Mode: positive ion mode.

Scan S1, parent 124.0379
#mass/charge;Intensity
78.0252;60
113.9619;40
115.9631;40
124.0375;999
Ion formula probably C6H6NO2+. This scan alone may not settle the call. Eluted at 7.0 min.

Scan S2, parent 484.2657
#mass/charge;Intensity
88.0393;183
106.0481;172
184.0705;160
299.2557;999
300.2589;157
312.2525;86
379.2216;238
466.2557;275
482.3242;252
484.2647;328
Tentatively the lipid LPS 15:0 (C21H42NO9P, [M+H]+). Eluted at 7.0 min.
Peaks:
88.0393 C3H6NO2+
106.0481 C3H8NO3+
184.0705 C5H15NO4P+
299.2557 C18H35O3+
312.2525 C18H34NO3+
379.2216 C18H36O6P+
466.2557 C21H41NO8P+ loss of H2O
484.2647 precursor

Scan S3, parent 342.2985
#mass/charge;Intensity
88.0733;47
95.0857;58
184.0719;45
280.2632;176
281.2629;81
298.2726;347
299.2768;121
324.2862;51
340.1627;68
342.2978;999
Ion formula probably C20H40NO3+. Eluted at 7.0 min.
Peaks:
88.0733 C4H10NO+
95.0857 C7H11+
280.2632 C18H34NO+ loss of C2H6O2
298.2726 C18H36NO2+ loss of C2H4O
324.2862 C20H38NO2+ loss of H2O
342.2978 precursor

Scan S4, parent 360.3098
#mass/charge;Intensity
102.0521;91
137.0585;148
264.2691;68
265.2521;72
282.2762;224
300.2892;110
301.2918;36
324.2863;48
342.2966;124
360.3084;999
Ion formula probably C20H42NO4+. Eluted at 7.0 min.
Peaks:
137.0585 C8H9O2+
265.2521 C18H33O+ loss of C2H9NO3
282.2762 C18H36NO+ loss of C2H6O3
300.2892 C18H38NO2+ loss of C2H4O2
324.2863 C20H38NO2+ loss of 2 H2O
342.2966 C20H40NO3+ loss of H2O
360.3084 precursor

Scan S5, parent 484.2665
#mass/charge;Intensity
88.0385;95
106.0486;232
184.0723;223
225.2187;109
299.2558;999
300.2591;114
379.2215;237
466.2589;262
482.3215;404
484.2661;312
Tentatively the lipid LPS 15:0 (C21H42NO9P, [M+H]+). Eluted at 7.1 min.
Peaks:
88.0385 C3H6NO2+
106.0486 C3H8NO3+
225.2187 C15H29O+
299.2558 C18H35O3+
379.2215 C18H36O6P+
484.2661 precursor

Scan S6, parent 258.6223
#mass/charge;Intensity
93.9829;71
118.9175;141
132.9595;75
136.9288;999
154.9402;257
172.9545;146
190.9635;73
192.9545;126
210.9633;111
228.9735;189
Reads as inorganic or metal-containing ion. Eluted at 7.1 min.

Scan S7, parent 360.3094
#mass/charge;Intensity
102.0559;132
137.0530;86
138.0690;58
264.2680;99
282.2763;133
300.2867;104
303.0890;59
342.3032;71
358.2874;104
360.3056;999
Tentatively the lipid Cer 20:0;O3 (C20H41NO4, [M+H]+). Eluted at 7.1 min.

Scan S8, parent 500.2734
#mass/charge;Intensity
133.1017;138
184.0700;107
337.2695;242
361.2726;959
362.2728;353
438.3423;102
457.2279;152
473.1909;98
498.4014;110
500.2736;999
Tentatively the lipid LPE 18:2 (C23H44NO7P, [M+Na]+). This scan alone may not settle the call. Eluted at 7.1 min.
Peaks:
457.2279 C21H39NaO7P+ loss of C2H5N
500.2736 precursor

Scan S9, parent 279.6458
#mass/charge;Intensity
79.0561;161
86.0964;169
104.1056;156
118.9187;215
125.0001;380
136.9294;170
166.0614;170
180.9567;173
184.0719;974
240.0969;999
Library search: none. No formula scored well. Eluted at 7.1 min.

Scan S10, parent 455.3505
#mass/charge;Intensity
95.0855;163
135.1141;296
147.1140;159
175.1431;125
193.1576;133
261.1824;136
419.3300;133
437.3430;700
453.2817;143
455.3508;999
Ion formula C30H47O3+; adduct and structure open. Eluted at 7.1 min.

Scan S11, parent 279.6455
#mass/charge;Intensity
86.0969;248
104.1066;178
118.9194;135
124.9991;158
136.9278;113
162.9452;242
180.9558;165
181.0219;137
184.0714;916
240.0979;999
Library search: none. No formula scored well. Eluted at 7.1 min.

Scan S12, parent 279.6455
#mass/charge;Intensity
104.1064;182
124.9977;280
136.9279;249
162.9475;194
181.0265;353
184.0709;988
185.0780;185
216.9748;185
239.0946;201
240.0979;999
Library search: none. No formula scored well. Eluted at 7.1 min.

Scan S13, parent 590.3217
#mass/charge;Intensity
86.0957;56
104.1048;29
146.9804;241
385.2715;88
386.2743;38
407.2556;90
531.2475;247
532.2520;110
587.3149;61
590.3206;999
Tentatively the lipid LPC 22:6 (C30H50NO7P, [M+Na]+). Eluted at 7.2 min.
Peaks:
86.0957 C5H12N+
104.1048 C5H14NO+
146.9804 C2H5NaO4P+
531.2475 C27H41NaO7P+ loss of C3H9N
590.3206 precursor

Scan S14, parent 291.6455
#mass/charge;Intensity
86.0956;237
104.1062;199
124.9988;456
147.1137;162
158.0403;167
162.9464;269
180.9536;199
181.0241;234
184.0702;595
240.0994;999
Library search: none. No formula scored well. Fragments with one fitting formula: 86.0956 C5H12N+. Eluted at 7.2 min.

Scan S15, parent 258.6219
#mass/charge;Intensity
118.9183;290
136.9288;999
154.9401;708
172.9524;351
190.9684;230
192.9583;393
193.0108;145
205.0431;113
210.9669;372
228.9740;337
Reads as inorganic or metal-containing ion. Eluted at 7.2 min.

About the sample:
Organism: Mus musculus
Acquired on: maXis
Preparation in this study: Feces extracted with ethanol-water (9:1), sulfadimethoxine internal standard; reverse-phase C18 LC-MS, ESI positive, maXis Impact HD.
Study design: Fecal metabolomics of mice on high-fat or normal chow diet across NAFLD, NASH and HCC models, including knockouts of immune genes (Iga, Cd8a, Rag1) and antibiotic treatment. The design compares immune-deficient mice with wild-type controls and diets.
This injection: genotype: wild type; material: feces; method: reverse phase C18, ESI positive, maXis Impact HD; antibiotics: none; time: 11 months; treatment: normal chow diet; extract: ethanol-water (9:1); strain: C57Bl/6; health: NASH,lean, adenomas
Dataset: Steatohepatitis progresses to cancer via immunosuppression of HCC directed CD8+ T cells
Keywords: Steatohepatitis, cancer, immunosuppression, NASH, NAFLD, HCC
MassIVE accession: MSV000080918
